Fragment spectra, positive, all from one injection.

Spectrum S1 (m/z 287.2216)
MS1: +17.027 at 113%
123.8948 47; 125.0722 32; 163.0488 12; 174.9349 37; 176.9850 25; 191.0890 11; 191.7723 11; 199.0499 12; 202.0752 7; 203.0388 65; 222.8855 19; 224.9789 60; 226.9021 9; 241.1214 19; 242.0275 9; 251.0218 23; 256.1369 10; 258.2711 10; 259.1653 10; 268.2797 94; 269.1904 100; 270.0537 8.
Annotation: Best ion formula, uncertain: C16H31O4+. Some main peaks are unassigned, so the spectrum may be mixed. It comes off at 1059 s. Energy setting: 35.

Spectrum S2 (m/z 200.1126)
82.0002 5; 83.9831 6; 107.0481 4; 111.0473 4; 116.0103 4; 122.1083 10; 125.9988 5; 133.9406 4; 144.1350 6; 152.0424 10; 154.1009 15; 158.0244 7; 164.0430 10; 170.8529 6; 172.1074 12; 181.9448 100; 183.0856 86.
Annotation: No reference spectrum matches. No confident formula. Mass differences fit NH3 to 183.0856. The spectrum may be mixed. It comes off at 1060 s. Energy setting: 35.

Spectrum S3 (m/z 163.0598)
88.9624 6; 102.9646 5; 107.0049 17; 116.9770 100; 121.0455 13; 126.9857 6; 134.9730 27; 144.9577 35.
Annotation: Best ion formula, uncertain: C6H11O5+. This ion alone may not settle the call. Some main peaks are unassigned, so the spectrum may be mixed. The spectrum may be mixed. It comes off at 1063 s. Energy setting: 35.

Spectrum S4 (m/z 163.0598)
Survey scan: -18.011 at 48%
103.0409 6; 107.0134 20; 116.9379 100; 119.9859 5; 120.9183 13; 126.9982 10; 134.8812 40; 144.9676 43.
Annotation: Best ion formula, uncertain: C6H11O5+. Some main peaks are unassigned, so the spectrum may be mixed. It comes off at 1064 s. Energy setting: 35.

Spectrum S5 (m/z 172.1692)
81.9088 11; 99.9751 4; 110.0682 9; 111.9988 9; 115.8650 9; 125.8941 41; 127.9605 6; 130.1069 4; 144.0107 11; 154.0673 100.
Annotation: Best ion formula, uncertain: C10H22NO+. Some main peaks are unassigned, so the spectrum may be mixed. It comes off at 1067 s. Energy setting: 35.

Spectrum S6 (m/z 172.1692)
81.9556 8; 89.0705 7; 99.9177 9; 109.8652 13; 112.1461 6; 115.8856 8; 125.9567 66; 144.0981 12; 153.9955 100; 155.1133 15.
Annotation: Best ion formula, uncertain: C10H22NO+. Some main peaks are unassigned, so the spectrum may be mixed. The spectrum may be mixed. It comes off at 1069 s. Energy setting: 35.

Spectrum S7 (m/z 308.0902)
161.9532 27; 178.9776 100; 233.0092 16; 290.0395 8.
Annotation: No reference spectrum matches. No confident formula. It comes off at 1069 s. Energy setting: 35.

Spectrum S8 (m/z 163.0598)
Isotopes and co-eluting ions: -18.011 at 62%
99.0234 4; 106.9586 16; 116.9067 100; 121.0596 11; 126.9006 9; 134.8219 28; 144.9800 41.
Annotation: Best ion formula, uncertain: C6H11O5+. This ion alone may not settle the call. Some main peaks are unassigned, so the spectrum may be mixed. It comes off at 1086 s. Energy setting: 35.

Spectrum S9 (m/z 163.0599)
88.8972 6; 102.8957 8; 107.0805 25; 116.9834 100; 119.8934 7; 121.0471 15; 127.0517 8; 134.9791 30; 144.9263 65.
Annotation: Best ion formula, uncertain: C6H11O5+. This ion alone may not settle the call. Some main peaks are unassigned, so the spectrum may be mixed. The spectrum may be mixed. It comes off at 1090 s. Energy setting: 35.

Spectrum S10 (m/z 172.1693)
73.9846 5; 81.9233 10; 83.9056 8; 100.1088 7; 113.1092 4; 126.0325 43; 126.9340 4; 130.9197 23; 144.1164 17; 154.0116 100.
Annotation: Best ion formula, uncertain: C10H22NO+. This scan alone may not settle the call. Some main peaks are unassigned, so the spectrum may be mixed. It comes off at 1092 s. Energy setting: 35.

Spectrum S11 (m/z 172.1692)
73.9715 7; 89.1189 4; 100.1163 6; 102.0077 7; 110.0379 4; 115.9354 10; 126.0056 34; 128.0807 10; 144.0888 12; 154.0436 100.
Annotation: Best ion formula, uncertain: C10H22NO+. This scan alone may not settle the call. Some main peaks are unassigned, so the spectrum may be mixed. It comes off at 1094 s. Energy setting: 35.

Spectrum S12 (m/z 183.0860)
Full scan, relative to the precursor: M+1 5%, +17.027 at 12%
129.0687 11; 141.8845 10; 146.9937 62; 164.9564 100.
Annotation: Best ion formula, uncertain: C6H15O6+. Some main peaks are unassigned, so the spectrum may be mixed. It comes off at 1106 s. Energy setting: 35.

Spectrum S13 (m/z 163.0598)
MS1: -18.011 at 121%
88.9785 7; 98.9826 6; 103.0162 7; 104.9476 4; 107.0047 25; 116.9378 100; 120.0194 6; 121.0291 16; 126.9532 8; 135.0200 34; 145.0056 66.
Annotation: Best ion formula, uncertain: C6H11O5+. This scan alone may not settle the call. Some main peaks are unassigned, so the spectrum may be mixed. It comes off at 1110 s. Energy setting: 35.

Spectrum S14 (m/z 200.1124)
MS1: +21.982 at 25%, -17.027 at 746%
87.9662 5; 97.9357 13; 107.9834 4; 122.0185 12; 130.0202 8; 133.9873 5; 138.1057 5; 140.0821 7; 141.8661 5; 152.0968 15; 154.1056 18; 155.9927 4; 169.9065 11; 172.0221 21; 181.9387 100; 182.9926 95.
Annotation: Best ion formula, uncertain: C6H18NO6+. This ion alone may not settle the call. Some main peaks are unassigned, so the spectrum may be mixed. It comes off at 1112 s. Energy setting: 35.

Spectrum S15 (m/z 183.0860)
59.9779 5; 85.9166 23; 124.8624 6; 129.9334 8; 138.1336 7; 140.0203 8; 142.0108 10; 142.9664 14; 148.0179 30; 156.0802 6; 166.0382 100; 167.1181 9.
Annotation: Best ion formula, uncertain: C6H15O6+. This scan alone may not settle the call. Some main peaks are unassigned, so the spectrum may be mixed. The spectrum may be mixed. It comes off at 1113 s. Energy setting: 35.

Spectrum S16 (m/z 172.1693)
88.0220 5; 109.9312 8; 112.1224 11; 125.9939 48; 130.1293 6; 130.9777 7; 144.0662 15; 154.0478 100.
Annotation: Best ion formula, uncertain: C10H22NO+. Some main peaks are unassigned, so the spectrum may be mixed. The spectrum may be mixed. It comes off at 1116 s. Energy setting: 35.

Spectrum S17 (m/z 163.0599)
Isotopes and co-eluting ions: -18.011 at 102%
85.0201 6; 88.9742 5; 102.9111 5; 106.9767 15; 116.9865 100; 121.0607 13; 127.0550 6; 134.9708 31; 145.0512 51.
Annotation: Best ion formula, uncertain: C6H11O5+. Some main peaks are unassigned, so the spectrum may be mixed. It comes off at 1117 s. Energy setting: 35.

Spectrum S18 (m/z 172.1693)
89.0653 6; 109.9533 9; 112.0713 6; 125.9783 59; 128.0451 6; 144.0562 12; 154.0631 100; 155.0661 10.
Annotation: Best ion formula, uncertain: C10H22NO+. This scan alone may not settle the call. Some main peaks are unassigned, so the spectrum may be mixed. It comes off at 1118 s. Energy setting: 35.

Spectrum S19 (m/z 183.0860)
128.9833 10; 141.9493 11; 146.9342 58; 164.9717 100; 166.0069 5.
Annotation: Best ion formula, uncertain: C6H15O6+. This scan alone may not settle the call. Some main peaks are unassigned, so the spectrum may be mixed. The spectrum may be mixed. It comes off at 1127 s. Energy setting: 35.

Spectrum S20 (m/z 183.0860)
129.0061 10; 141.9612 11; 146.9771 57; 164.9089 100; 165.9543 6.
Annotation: Best ion formula, uncertain: C6H15O6+. This scan alone may not settle the call. Some main peaks are unassigned, so the spectrum may be mixed. The spectrum may be mixed. It comes off at 1131 s. Energy setting: 35.

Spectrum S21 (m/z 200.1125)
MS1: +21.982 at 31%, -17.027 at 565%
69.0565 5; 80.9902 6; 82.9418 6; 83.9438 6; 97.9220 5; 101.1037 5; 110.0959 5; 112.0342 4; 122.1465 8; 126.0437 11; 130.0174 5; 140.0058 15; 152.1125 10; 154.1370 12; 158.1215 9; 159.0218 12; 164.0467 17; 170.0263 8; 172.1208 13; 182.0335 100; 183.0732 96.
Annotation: Best ion formula, uncertain: C6H18NO6+. This ion alone may not settle the call. Some main peaks are unassigned, so the spectrum may be mixed. It comes off at 1133 s. Energy setting: 35.

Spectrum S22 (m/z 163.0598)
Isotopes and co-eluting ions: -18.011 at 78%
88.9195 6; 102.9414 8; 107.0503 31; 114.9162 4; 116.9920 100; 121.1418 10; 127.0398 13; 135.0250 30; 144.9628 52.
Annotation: Best ion formula, uncertain: C6H11O5+. Some main peaks are unassigned, so the spectrum may be mixed. It comes off at 1137 s. Energy setting: 35.

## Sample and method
Listed for the study as a whole: Petroselinum crispum, blank sample
Mass spectrometer: LTQ-FT (Thermo Fisher Scientific)
Sample metadata: organism: Petroselinum crispum; treatment: greenhouse grown, 34S labeled; tissue: shoot; cultivar: Paramount
Project: LC-MS analysis of parsley
Repository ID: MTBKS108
